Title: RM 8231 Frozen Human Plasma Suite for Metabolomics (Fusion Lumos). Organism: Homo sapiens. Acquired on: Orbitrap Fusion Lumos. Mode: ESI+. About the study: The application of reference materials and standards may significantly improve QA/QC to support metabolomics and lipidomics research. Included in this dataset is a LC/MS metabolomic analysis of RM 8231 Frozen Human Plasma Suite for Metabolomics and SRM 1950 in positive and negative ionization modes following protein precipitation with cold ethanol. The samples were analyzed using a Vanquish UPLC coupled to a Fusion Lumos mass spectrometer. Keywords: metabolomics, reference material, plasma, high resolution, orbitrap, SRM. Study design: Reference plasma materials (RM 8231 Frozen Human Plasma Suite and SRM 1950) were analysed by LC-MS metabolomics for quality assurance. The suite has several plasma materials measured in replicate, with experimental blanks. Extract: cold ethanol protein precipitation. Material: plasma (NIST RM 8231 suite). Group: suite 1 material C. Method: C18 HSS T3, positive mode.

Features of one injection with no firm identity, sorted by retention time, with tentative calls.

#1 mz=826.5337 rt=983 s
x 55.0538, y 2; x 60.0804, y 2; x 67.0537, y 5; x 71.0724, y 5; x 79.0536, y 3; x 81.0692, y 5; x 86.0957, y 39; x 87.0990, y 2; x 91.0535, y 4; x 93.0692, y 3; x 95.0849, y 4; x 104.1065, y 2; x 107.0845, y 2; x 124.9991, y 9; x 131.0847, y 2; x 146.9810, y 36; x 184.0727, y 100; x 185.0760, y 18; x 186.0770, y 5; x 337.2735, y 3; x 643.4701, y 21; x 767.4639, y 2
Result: Assigned ions: 146.9810 C2H5NaO4P+, 86.0957 C5H12N+, 81.0692 C6H9+, 67.0537 C5H7+. Tentative composition C46H78NNaO8P+. (p = 0.84)

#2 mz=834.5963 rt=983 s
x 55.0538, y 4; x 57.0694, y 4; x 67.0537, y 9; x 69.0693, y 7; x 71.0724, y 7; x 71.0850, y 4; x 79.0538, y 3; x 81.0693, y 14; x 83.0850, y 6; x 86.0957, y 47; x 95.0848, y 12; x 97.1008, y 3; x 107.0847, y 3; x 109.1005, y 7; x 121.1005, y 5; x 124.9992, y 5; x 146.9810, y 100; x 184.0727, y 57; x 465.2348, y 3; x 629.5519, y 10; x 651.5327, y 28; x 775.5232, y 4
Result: Assigned ions: 146.9810 C2H5NaO4P+, 86.0957 C5H12N+. Likely formula C46H86NO8P ([M+Na]+, ion C46H86NNaO8P+). Likely class: Glycerophospholipids. (p = 0.83)

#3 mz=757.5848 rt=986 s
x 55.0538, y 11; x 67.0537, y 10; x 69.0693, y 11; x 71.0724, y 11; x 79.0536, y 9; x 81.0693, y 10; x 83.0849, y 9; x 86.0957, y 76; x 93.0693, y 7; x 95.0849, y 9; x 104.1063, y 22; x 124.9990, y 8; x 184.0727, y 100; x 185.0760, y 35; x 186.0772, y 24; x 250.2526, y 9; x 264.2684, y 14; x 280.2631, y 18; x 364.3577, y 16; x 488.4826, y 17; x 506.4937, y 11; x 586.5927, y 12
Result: Low-mass fragments fit 104.1063 C5H14NO+, 95.0849 C7H11+, 86.0957 C5H12N+, 83.0849 C6H11+, 81.0693 C6H9+, 69.0693 C5H9+, 67.0537 C5H7+, 55.0538 C4H7+.

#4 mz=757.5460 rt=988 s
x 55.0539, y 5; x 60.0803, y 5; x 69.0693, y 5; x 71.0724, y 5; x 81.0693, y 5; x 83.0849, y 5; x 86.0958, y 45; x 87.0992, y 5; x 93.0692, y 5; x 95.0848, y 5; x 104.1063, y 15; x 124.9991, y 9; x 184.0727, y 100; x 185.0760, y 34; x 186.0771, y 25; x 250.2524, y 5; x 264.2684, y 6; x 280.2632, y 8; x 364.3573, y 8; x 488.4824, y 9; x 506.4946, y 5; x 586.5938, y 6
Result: Low-mass fragments fit 104.1063 C5H14NO+, 95.0848 C7H11+, 86.0958 C5H12N+, 83.0849 C6H11+, 81.0693 C6H9+, 69.0693 C5H9+.

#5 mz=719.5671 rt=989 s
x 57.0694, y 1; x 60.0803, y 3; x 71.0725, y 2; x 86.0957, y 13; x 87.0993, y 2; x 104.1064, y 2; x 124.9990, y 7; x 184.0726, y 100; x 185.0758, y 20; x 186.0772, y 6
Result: Peaks explained: 184.0726 C5H15NO4P+, 124.9990 C2H6O4P+, 86.0957 C5H12N+. Likely formula C39H79N2O7P ([M+H]+, ion C39H80N2O7P+). (p = 0.90)

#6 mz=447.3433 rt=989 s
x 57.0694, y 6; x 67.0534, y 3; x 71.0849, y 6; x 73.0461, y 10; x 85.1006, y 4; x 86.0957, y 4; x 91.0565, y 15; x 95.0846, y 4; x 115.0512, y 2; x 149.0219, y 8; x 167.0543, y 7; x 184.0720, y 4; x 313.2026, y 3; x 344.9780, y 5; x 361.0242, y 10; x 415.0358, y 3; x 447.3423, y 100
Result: Low-mass fragments fit 149.0219 C8H5O3+, 95.0846 C7H11+, 86.0957 C5H12N+, 85.1006 C6H13+, 71.0849 C5H11+, 67.0534 C5H7+, 57.0694 C4H9+.

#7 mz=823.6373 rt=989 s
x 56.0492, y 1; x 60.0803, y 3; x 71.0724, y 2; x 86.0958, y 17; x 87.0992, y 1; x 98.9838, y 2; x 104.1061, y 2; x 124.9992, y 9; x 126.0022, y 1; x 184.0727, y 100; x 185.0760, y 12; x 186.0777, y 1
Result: A weak lead: PC O-40:5, C48H88NO7P, [M+H]+. The selected precursor is its M+1 isotope peak. (p = 0.64)

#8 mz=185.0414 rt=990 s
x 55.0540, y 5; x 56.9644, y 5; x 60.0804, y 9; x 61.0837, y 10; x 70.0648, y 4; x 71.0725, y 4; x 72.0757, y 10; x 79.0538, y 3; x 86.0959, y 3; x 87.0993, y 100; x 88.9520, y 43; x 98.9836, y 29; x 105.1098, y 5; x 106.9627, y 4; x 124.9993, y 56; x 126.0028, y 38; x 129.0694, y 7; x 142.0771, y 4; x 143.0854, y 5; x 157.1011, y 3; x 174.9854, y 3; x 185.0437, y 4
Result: Tentative composition C6H10NaO5+. The call may need more than this one scan. Much of the strong signal is not assigned to this ion.

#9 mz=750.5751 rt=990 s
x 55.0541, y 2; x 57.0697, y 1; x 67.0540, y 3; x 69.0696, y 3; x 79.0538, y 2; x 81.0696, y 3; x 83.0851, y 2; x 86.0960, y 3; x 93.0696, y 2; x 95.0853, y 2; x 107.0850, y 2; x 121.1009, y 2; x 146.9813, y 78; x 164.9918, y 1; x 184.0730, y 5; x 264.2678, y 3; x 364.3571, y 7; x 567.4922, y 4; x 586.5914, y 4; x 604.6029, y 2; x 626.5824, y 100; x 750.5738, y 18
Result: Tentative composition C42H82NNaO6P+. This ion alone may not settle the call. (p = 0.69)

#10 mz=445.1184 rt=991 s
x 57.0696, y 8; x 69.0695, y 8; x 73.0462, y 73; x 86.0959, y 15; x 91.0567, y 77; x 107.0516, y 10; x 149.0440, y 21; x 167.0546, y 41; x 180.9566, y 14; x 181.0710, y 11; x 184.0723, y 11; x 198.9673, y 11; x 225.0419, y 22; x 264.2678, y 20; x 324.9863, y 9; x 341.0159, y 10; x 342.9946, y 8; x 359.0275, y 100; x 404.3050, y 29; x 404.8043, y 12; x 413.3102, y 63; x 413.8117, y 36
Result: Main product ions: 184.0723 C7H15KNO2+, 149.0440 C5H9O5+, 91.0567 C4H11S+, 86.0959 C5H12N+. Tentative composition C20H26KN2O5S+. Much of the strong signal is not assigned to this ion.

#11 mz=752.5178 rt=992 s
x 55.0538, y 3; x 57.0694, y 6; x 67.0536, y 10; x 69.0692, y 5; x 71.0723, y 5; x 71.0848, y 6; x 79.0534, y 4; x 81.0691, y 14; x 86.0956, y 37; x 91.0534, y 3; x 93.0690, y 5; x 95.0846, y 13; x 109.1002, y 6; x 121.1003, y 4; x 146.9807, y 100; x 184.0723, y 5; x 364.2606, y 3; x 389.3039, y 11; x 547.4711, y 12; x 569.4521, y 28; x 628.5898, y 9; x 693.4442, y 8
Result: Fragment formulas: 569.4521 C37H61O4+, 146.9807 C2H5NaO4P+, 86.0956 C5H12N+. The ion is C40H76NNaO8P+. Likely class: Glycerophospholipids. (p = 0.93)

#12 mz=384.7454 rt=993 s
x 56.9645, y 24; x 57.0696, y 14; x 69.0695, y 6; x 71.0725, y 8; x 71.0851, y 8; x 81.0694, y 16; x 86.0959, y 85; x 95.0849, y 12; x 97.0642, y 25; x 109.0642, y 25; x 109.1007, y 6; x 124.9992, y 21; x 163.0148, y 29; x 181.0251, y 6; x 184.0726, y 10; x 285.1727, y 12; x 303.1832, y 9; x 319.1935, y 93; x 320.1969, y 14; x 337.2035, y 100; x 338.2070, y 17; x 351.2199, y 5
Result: Low-mass fragments fit 109.1007 C8H13+, 109.0642 C7H9O+, 97.0642 C6H9O+, 95.0849 C7H11+, 86.0959 C5H12N+, 81.0694 C6H9+, 71.0851 C5H11+, 57.0696 C4H9+.

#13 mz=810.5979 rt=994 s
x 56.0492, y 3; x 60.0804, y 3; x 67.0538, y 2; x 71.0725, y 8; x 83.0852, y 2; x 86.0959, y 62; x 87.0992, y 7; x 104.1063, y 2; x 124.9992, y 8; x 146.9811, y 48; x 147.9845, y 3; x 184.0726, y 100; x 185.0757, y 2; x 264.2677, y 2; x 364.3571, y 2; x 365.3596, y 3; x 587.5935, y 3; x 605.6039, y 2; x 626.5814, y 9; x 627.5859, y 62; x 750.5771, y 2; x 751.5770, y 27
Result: Assigned ions: 627.5859 C39H79O5+, 184.0726 C5H15NO4P+, 86.0959 C5H12N+. Likely formula C46H84NO8P ([M+H]+, ion C46H85NO8P+). (p = 0.88)

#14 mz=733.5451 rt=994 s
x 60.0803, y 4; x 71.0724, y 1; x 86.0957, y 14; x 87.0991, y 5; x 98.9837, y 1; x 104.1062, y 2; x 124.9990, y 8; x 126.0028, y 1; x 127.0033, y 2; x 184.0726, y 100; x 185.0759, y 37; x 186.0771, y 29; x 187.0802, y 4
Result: Ranked ion formulas (unconfirmed): C39H78N2O8P+ (score 0.13, explains 86%). Low-mass fragments fit 86.0957 C5H12N+.

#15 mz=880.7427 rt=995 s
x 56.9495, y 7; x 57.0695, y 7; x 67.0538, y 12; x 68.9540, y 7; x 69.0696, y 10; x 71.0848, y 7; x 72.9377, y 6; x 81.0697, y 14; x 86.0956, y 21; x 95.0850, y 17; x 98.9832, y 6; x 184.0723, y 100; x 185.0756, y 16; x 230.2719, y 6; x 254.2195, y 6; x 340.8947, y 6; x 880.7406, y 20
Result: Low-mass fragments fit 95.0850 C7H11+, 86.0956 C5H12N+, 81.0697 C6H9+, 71.0848 C5H11+, 69.0696 C5H9+, 67.0538 C5H7+, 57.0695 C4H9+.
